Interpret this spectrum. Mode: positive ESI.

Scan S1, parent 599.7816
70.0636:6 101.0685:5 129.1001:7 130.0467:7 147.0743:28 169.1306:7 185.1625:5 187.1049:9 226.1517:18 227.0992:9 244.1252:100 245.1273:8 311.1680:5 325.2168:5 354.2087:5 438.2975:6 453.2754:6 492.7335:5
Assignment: By mass alone: 147.0743 C5H11N2O3+, 70.0636 C4H8N+. No confident formula. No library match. Elutes at 227 s.

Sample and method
Source given for the study: food metagenome
Acquired on: maXis
Material: food and beverage
Extract: ethanol
Method: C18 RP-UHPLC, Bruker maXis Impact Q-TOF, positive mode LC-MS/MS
Title: Global Foodomics dataset 3500
Keywords: food
